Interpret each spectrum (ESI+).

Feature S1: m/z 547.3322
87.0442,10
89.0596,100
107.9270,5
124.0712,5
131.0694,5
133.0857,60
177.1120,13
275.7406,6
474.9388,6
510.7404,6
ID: [M+H]+ of C24H50O13; probably dodecaethylene glycol, OCCOCCOCCOCCOCCOCCOCCOCCOCCOCCOCCOCCO or a near isomer. Class: Organooxygen compounds. Observed at 1.4 min.
Peaks:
177.1120 C8H17O4+
133.0857 C6H13O3+
131.0694 C6H11O3+
89.0596 C4H9O2+
87.0442 C4H7O2+
Candidates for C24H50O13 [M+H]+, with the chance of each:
dodecaethylene glycol, OCCOCCOCCOCCOCCOCCOCCOCCOCCOCCOCCOCCO, p=42%
other, p=58%

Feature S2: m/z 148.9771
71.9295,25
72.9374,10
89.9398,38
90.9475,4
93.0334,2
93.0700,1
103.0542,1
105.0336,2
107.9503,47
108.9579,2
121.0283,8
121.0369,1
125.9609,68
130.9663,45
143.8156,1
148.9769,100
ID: Reads as inorganic or metal-containing ion. Observed at 1.7 min.

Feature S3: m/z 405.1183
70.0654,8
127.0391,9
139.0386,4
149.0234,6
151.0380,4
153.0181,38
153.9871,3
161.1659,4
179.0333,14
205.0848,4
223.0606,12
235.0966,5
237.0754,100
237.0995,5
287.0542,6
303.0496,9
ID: Likely formula C20H20O9 ([M+H]+, ion C20H21O9+). Observed at 1.4 min.
Peaks:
303.0496 C15H11O7+
287.0542 C15H11O6+
237.0754 C12H13O5+
235.0966 C13H15O4+
223.0606 C11H11O5+
205.0848 C12H13O3+
179.0333 C9H7O4+
153.0181 C7H5O4+
151.0380 C8H7O3+
149.0234 C8H5O3+
127.0391 C6H7O3+

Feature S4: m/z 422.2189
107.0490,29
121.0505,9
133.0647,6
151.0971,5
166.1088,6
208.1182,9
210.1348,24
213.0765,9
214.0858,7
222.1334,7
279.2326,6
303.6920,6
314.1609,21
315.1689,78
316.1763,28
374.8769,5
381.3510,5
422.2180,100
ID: Ranked ion formulas (unconfirmed): C23H28N5O3+ (score 0.39, explains 70%). Fragments with one fitting formula: 166.1088 C7H12N5+, 121.0505 C5H5N4+, 107.0490 C7H7O+. Observed at 1.5 min.

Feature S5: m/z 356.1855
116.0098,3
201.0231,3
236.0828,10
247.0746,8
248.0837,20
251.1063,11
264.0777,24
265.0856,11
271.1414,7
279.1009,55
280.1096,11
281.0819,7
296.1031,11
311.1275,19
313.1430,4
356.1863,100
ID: [M]+ of C21H26NO4; probably N-Methylcorydine, COc1cc2c3c(c1O)-c1c(ccc(OC)c1OC)CC3[N+](C)(C)CC2 or a near isomer. Observed at 1.7 min.
Peaks:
356.1863 precursor
313.1430 C19H21O4+ loss of C2H5N
311.1275 C19H19O4+ loss of C2H7N
296.1031 C18H16O4+•
280.1096 C18H16O3+•
279.1009 C18H15O3+ loss of C3H11NO
251.1063 C17H15O2+
236.0828 C16H12O2+•
Candidates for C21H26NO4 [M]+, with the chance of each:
Xanthoplanine, COc1cc2c(cc1O)CC1c3c(cc(OC)c(OC)c3-2)CC[N+]1(C)C, p=21%
Menisperine, COc1ccc2c(c1O)-c1c(OC)c(OC)cc3c1C(C2)[N+](C)(C)CC3, p=9%
N-Methylcorydine, COc1cc2c3c(c1O)-c1c(ccc(OC)c1OC)CC3[N+](C)(C)CC2, p=9%
COc1cc2c(cc1OC)-c1c(O)c(OC)cc3c1C(C2)[N+](C)(C)CC3, p=5%
COc1cc2c(cc1O)-c1c(OC)c(OC)cc3c1C(C2)[N+](C)(C)CC3, p=3%
other, p=53%

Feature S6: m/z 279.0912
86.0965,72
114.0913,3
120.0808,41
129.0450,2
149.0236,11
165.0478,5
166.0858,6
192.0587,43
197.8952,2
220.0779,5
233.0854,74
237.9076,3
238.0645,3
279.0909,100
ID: Likely formula C12H14N4O2S ([M+H]+, ion C12H15N4O2S+). Observed at 1.3 min.
Peaks:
279.0909 precursor
233.0854 C11H13N4S+ loss of CH2O2
192.0587 C9H10N3S+ loss of C3H5NO2
166.0858 C9H12NO2+
165.0478 C8H9N2S+
120.0808 C8H10N+
114.0913 C6H12NO+

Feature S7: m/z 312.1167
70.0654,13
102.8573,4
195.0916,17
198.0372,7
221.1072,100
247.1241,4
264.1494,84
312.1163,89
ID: Likely 6-piperazin-1-ylbenzo[b][1,4]benzothiazepine 11-oxide, O=S1c2ccccc2N=C(N2CCNCC2)c2ccccc21 (C17H17N3OS, [M+H]+). Observed at 1.7 min.
Peaks:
312.1163 precursor
264.1494 C17H18N3+ loss of OS
221.1072 C15H13N2+ loss of C2H5NOS
198.0372 C12H8NS+
195.0916 C13H11N2+
70.0654 C4H8N+
Candidates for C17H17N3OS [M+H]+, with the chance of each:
6-piperazin-1-ylbenzo[b][1,4]benzothiazepine 11-oxide, O=S1c2ccccc2N=C(N2CCNCC2)c2ccccc21, p=77%
other, p=23%

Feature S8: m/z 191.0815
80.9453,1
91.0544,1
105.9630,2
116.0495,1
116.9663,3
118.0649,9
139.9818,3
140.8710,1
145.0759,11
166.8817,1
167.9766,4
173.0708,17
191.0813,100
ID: Likely formula C10H10N2O2 ([M+H]+, ion C10H11N2O2+). A better scan would help confirm this. Observed at 1.8 min.
Peaks:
191.0813 precursor
173.0708 C10H9N2O+ loss of H2O
145.0759 C9H9N2+ loss of CH2O2
118.0649 C8H8N+ loss of C2H3NO2
116.0495 C8H6N+ loss of C2H5NO2
91.0544 C7H7+
Candidates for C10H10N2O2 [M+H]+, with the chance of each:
6,7-dimethyl-1,4-dihydroquinoxaline-2,3-dione, Cc1cc2[nH]c(=O)c(=O)[nH]c2cc1C, p=11%
other, p=89%

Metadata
Listed for the study as a whole: Homo sapiens, Solanum lycopersicum
Instrument: Q Exactive
Study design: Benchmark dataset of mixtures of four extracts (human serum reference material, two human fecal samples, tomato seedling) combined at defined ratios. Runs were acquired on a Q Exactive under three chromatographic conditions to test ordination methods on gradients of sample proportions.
This injection: group: mixture percent fecal 1_fecal 2_tomato_serum: 0_75_0_25; method: C18-polar chromatography, positive mode, Q Exactive; extract: 70/30 methanol/water, SPE; material: mixture of extracts
Dataset: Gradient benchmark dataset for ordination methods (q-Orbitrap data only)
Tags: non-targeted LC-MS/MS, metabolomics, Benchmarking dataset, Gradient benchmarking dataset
